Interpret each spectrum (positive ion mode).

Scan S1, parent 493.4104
69.0698;36
71.0854;349 = C5H11+
73.0285;25
73.0643;27
75.0439;70 = C3H7O2+
81.0697;44 = C6H9+
83.0490;19
87.0440;80 = C4H7O2+
89.0596;999
95.0855;42 = C7H11+
96.9160;18
101.0596;127 = C5H9O2+
103.0757;21
109.1010;21
119.0702;72 = C5H11O3+
133.0860;363
151.0965;61 = C6H15O4+
155.0313;28
163.0966;39
177.1126;125
179.1826;17
195.1232;164 = C8H19O5+
251.1500;24
269.1607;266
381.2846;48 = C19H41O7+ (C8H16 lost)
461.4291;23
Call: Ion C27H57O7+, likely [M+H]+ of C27H56O7; structure open. Likely class: Glycerolipids. RT 11.5 min.
Candidates for C27H56O7 [M+H]+, with the chance of each: CCCCCCCCCCCCCCCCOCC(O)COCCOCCOCCOCCO (in silico) 0.09; CCCCC(CC)COCC(COCCOCCOCCOCCO)OCC(CC)CCCC (in silico) 0.04; something else 0.87

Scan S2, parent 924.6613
95.0856;134 = C7H11+
97.0285;225 = C5H5O2+
97.1011;112 = C7H13+
99.0365;33
99.0438;41 = C5H7O2+
101.9331;40
105.0698;68 = C8H9+
109.0285;196 = C6H5O2+
109.1014;76 = C8H13+
111.1168;124 = C8H15+
116.9030;46
127.0394;174 = C6H7O3+
133.0859;205 = C6H13O3+
134.0903;54
137.1321;64 = C10H17+
145.0502;142 = C6H9O4+
151.1469;74
177.1124;66 = C8H17O4+
207.2115;74 = C15H27+
225.2228;94
284.1021;67
287.2668;88
299.2606;93
313.2756;177 = C22H35N+•
369.2655;999 = C24H35NO2+•
383.2786;140 = C22H39O5+
387.2768;729 = C24H37NO3+•
401.2969;82
537.4900;104
840.5111;152
924.6658;325 = C48H94NO15+ (precursor)
Call: Ion formula probably C48H94NO15+. RT 11.1 min.

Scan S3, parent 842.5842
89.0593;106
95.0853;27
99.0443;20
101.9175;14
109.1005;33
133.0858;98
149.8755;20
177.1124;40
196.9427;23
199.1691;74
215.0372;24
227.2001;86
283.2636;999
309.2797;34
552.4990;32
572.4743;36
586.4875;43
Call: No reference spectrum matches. No confident formula. By mass alone: 133.0858 C6H13O3+, 89.0593 C4H9O2+. RT 11.5 min.

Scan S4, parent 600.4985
81.0697;26
84.0443;29
86.0599;131 = C4H8NO+
87.0439;62 = C4H7O2+
89.0595;902
95.0854;47 = C7H11+
98.0599;13
102.0549;24
109.1010;24
114.0546;13
121.1009;15
123.1167;19
131.0701;20
133.0858;569
135.1167;13
137.1323;25
149.1327;14
163.1480;25
175.0963;13
175.1482;10
177.1122;119
177.1638;14
191.1793;35
221.1387;33
231.2110;10
239.1491;14
265.1649;12
283.1752;18
308.2225;10
309.1914;11
327.2013;25
371.2278;29
415.2537;275
564.4771;20
582.4871;594 = C36H65NNaO3+ (H2O lost)
600.4969;999 = C36H67NNaO4+ (precursor)
Call: Tentatively the lipid Cer 36:3;O3 (C36H67NO4, [M+Na]+). RT 11.0 min.

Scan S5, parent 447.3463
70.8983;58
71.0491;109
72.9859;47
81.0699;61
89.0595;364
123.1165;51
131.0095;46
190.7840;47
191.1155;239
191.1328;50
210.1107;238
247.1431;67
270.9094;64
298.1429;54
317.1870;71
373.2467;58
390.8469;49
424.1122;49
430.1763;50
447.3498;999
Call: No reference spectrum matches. No confident formula. By mass alone: 123.1165 C9H15+, 89.0595 C4H9O2+, 81.0699 C6H9+, 71.0491 C4H7O+. RT 11.4 min.

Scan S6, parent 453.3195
71.0851;38
81.0699;31
83.0852;35
85.1008;39
87.0438;104 = C4H7O2+
89.0596;999
90.0630;200
95.0856;51 = C7H11+
99.1266;25
103.0388;122 = C4H7O3+
104.0425;27
131.0703;48 = C6H11O3+
133.0860;580
134.0894;143
151.0963;34
177.1127;60
178.1163;32
195.1245;35
198.1933;47
207.1235;58 = C9H19O5+
239.1498;560 = C10H23O6+
240.1532;327
253.1295;43
254.1323;40
453.3216;416 = C24H46NaO6+ (precursor)
Call: Ion formula probably C24H46NaO6+. RT 11.2 min.
Candidates for C24H46O6 [M+Na]+, with the chance of each: Sorbitan stearate, CCCCCCCCCCCCCCCCCC(=O)OCC(O)C1OCC(O)C1O 0.17; Diglyceryl monooleate, CCCCCCCCC=CCCCCCCCC(=O)OCC(O)COCC(O)CO 0.04; 2-(hydroxymethyl)-6-[(Z)-octadec-9-enoxy]oxane-3,4,5-triol, CCCCCCCCC=CCCCCCCCCOC1OC(CO)C(O)C(O)C1O 0.03; something else 0.76

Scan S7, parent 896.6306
95.0854;134 = C7H11+
97.0283;197 = C5H5O2+
97.1011;86 = C7H13+
99.0440;39
109.0284;161 = C6H5O2+
109.1011;101 = C8H13+
111.0439;11
111.1168;82 = C8H15+
123.1168;88 = C9H15+
125.1325;30
127.0389;176 = C6H7O3+
137.1324;63 = C10H17+
145.0495;224 = C6H9O4+
151.1482;44 = C11H19+
207.2110;73 = C15H27+
223.2063;13
225.2216;80 = C15H29O+
239.2370;15
243.2322;54 = C15H31O2+
299.2588;27
313.2742;163 = C19H37O3+
331.2850;20
351.2528;20
369.2639;999 = C21H37O5+
383.2794;15
387.2748;574 = C21H39O6+
537.4874;48 = C34H65O4+
681.5321;12
699.5378;15
828.7114;11
Call: Ion C46H90NO15+, likely [M+NH4]+ of C46H86O15; structure open. RT 11.4 min.

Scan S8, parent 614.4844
81.0698;14
84.0440;33
87.0436;67 = C4H7O2+
89.0593;999 = C4H9O2+
90.0626;195
91.0636;54
95.0853;25
102.0545;315
117.0911;13
118.0495;14
123.1166;17
131.0698;19
133.0854;542 = C6H13O3+
134.0889;163
135.0901;72
149.0590;41 = C9H9O2+
177.1119;90 = C8H17O4+
178.1154;50
179.1167;22
191.1787;16
195.1224;15
221.1385;21
222.1427;15
239.1486;14
283.1746;13
327.1984;13
371.2910;16
372.2316;13
372.2963;24
373.2327;13
415.2543;63 = C18H39O10+ (C13H29N lost)
416.2578;147
417.2596;186
588.4976;19
598.3730;14
598.4824;289
Call: Ion formula probably C31H68NO10+. Likely class: Organooxygen compounds. RT 11.5 min.

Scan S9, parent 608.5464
75.0437;162 = C3H7O2+
81.0695;49 = C6H9+
83.0854;21
87.0437;93 = C4H7O2+
89.0593;999
95.0852;146 = C7H11+
99.0439;21
101.0594;143 = C5H9O2+
107.0699;156 = C4H11O3+
109.1008;68 = C8H13+
111.1161;21
113.0590;21
113.1321;36
119.0699;41 = C5H11O3+
129.0907;35
131.0701;58 = C6H11O3+
133.0854;53
145.0855;271 = C7H13O3+
147.1012;32
149.0806;140 = C6H13O4+
151.1478;151 = C11H19+
163.0962;106 = C7H15O4+
165.1120;25
169.1586;28
175.0963;52 = C8H15O4+
181.1068;220 = C7H17O5+
193.1063;21
237.1335;102 = C10H21O6+
239.1492;23
255.1439;420 = C10H23O7+
293.2329;53 = C15H33O5+
349.2590;32
367.2695;290 = C18H39O7+
405.3565;25
479.3945;244 = C26H55O7+ (C8H19N lost)
591.5218;41
Call: Ion C34H74NO7+, likely [M+NH4]+ of C34H70O7; structure open. RT 11.2 min.

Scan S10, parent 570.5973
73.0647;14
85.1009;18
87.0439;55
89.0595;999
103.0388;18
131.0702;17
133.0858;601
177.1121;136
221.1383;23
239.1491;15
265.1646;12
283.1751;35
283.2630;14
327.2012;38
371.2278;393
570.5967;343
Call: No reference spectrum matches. No confident formula. By mass alone: 133.0858 C6H13O3+, 89.0595 C4H9O2+, 87.0439 C4H7O2+. RT 11.0 min.

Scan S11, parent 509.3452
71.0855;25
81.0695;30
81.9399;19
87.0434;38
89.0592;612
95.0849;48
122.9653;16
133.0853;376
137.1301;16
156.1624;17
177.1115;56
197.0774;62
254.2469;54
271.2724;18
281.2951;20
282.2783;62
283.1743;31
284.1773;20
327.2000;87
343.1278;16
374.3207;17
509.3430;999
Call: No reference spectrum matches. Tentative formulas, best first: C24H49N2O9+ (score 0.14, explains 83%). By mass alone: 95.0849 C7H11+, 89.0592 C4H9O2+, 87.0434 C4H7O2+. RT 11.5 min.

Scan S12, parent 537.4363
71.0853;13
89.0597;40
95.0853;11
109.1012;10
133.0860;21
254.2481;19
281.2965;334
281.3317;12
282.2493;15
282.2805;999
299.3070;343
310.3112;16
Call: Ion formula probably C29H61O8+. This ion alone may not settle the call. Much of the strong signal is not assigned to this ion. RT 11.4 min.

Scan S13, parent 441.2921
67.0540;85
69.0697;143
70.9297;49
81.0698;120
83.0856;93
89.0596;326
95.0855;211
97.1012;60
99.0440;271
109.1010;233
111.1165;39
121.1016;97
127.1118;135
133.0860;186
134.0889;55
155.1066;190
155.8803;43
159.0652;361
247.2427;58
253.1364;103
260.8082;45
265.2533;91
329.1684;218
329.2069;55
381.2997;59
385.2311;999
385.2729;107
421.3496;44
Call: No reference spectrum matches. No confident formula. By mass alone: 159.0652 C7H11O4+, 155.1066 C9H15O2+, 133.0860 C6H13O3+, 127.1118 C8H15O+, 121.1016 C9H13+, 109.1010 C8H13+, 99.0440 C5H7O2+, 97.1012 C7H13+, 95.0855 C7H11+, 89.0596 C4H9O2+, 83.0856 C6H11+, 81.0698 C6H9+, 69.0697 C5H9+, 67.0540 C5H7+. RT 11.4 min.

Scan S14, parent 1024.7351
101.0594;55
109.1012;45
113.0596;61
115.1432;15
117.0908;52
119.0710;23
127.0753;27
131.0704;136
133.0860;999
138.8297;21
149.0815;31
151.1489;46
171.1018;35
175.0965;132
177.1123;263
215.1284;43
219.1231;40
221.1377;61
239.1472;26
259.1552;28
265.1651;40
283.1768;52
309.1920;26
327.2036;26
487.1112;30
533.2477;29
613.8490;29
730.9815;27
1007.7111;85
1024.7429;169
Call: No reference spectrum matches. No confident formula. By mass alone: 133.0860 C6H13O3+, 131.0704 C6H11O3+, 117.0908 C6H13O2+, 113.0596 C6H9O2+, 101.0594 C5H9O2+. RT 11.2 min.

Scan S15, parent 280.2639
57.0699;282 = C4H9+
67.0542;679 = C5H7+
69.0698;783 = C5H9+
71.0855;77 = C5H11+
79.0542;150 = C6H7+
81.0698;991 = C6H9+ (C12H25NO lost)
83.0855;473 = C6H11+ (C12H23NO lost)
86.0600;90 = C4H8NO+ (C14H26 lost)
91.0542;134 = C7H7+ (C11H27NO lost)
93.0699;249 = C7H9+ (C11H25NO lost)
95.0855;999 = C7H11+ (C11H23NO lost)
97.0648;152 = C6H9O+ (C12H25N lost)
97.1012;344 = C7H13+ (C11H21NO lost)
100.0757;182 = C5H10NO+ (C13H24 lost)
105.0699;144 = C8H9+ (C10H25NO lost)
107.0855;211 = C8H11+ (C10H23NO lost)
109.1012;597 = C8H13+ (C10H21NO lost)
111.0805;113 = C7H11O+ (C11H23N lost)
111.1169;66 = C8H15+ (C10H19NO lost)
114.0914;177 = C6H12NO+ (C12H22 lost)
119.0856;164 = C9H11+ (C9H23NO lost)
121.1012;232 = C9H13+ (C9H21NO lost)
123.1169;239 = C9H15+ (C9H19NO lost)
125.0962;67 = C8H13O+ (C10H21N lost)
128.1071;111 = C7H14NO+ (C11H20 lost)
133.1013;196 = C10H13+ (C8H21NO lost)
135.1170;182 = C10H15+ (C8H19NO lost)
137.1326;78 = C10H17+ (C8H17NO lost)
147.1170;139 = C11H15+ (C7H19NO lost)
149.1327;150 = C11H17+ (C7H17NO lost)
161.1327;126
163.1484;104 = C12H19+ (C6H15NO lost)
175.1485;81
245.2270;155 = C18H29+ (H2O + NH3 lost)
263.2377;150 = C18H31O+ (NH3 lost)
280.2645;86 = C18H34NO+ (precursor)
Call: Ion formula C18H34NO+; adduct and structure open. Likely class: Fatty Acyls. RT 10.9 min.

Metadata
Sample origin: Streptomyces coelicolor
Instrument: Orbitrap ID-X
This injection: extract: butanol; method: Orbitrap ID-X LC-MS/MS
Study: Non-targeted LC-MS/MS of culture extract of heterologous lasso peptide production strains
